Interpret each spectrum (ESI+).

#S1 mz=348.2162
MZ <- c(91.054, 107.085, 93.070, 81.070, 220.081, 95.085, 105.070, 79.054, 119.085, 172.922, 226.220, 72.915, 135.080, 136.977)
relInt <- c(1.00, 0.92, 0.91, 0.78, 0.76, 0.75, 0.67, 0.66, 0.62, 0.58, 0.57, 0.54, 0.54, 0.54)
ann <- c("C7H7+", "C8H11+", "C7H9+", "C6H9+", NA, "C7H11+", "C8H9+", "C6H7+", "C9H11+", NA, NA, NA, "C9H11O+", NA)
Annotation: Tentative composition C20H30NO4+.

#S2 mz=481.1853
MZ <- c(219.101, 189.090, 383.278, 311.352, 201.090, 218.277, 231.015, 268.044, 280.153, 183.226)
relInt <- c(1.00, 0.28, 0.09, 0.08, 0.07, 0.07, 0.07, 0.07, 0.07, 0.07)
ann <- c("C13H15O3+", "C12H13O2+", NA, NA, NA, NA, NA, NA, NA, NA)
Annotation: Tentative composition C27H29O8+.

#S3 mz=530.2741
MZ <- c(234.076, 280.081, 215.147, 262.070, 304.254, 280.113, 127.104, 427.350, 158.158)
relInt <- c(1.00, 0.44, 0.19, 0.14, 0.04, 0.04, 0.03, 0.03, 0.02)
ann <- c("C12H12NO4+", "C13H14NO6+", NA, "C13H12NO5+", NA, "C21H14N+", NA, NA, NA)
Annotation: Likely formula C29H39NO8 ([M+H]+, ion C29H40NO8+).
Structure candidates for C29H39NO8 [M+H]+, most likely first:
COc1cc2c(c(O)c1OCC=C(C)CCC=C(C)CCC=C(C)C)CN(C(CCC(=O)O)C(=O)O)C2=O, p=19%
not listed, p=81%

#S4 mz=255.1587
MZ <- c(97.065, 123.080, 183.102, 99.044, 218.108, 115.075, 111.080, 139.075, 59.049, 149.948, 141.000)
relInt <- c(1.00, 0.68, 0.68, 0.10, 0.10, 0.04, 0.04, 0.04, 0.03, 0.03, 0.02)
ann <- c("C6H9O+", "C8H11O+", "C10H15O3+ (loss of C4H8O)", "C5H7O2+", NA, "C6H11O2+", NA, NA, NA, NA, NA)
Annotation: Likely formula C14H22O4 ([M+H]+, ion C14H23O4+).

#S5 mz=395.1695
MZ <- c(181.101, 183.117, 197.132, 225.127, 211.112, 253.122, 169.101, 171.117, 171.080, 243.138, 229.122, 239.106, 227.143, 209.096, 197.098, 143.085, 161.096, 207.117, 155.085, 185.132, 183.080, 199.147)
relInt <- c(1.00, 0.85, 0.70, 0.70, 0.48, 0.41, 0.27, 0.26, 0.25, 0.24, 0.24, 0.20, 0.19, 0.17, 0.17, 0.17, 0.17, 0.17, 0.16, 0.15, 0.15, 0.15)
ann <- c("C14H13+", "C14H15+", "C15H17+", "C16H17O+", "C15H15O+", "C17H17O2+", "C13H13+", "C13H15+", "C12H11O+", "C16H19O2+", "C15H17O2+", NA, "C16H19O+", "C15H13O+", NA, "C11H11+", "C11H13O+", "C16H15+", "C12H11+", "C14H17+", "C13H11O+", "C15H19+")
Annotation: [M+H]+ of C20H26O8; a weak lead is C=C1CC2OC(=O)C(C)C2C(CC(=O)O)(C(=O)OC)C1CCC(C)=CC(=O)O or something close to it.
Structure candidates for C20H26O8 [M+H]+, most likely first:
C=C1CC2OC(=O)C(C)C2C(CC(=O)O)(C(=O)OC)C1CCC(C)=CC(=O)O, p=22%
Penicichrysogene A, C=C1CC2OC(=O)C(C)C2C(CC(=O)O)(C(=O)O)C1CCC(C)=CC(=O)OC, p=4%
not listed, p=74%

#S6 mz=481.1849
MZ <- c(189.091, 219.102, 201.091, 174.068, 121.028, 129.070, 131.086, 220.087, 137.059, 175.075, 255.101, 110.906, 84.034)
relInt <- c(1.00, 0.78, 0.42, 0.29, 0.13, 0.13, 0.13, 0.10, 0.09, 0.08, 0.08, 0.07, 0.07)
ann <- c("C12H13O2+", "C13H15O3+", "C13H13O2+", "C11H10O2+•", "C7H5O2+", "C10H9+", "C10H11+", NA, "C8H9O2+", "C11H11O2+", "C16H15O3+", NA, NA)
Annotation: Tentative composition C27H29O8+.

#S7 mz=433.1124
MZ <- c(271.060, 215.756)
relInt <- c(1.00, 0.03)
ann <- c("C15H11O5+", NA)
Annotation: Ion formula C21H21O10+; adduct and structure open.
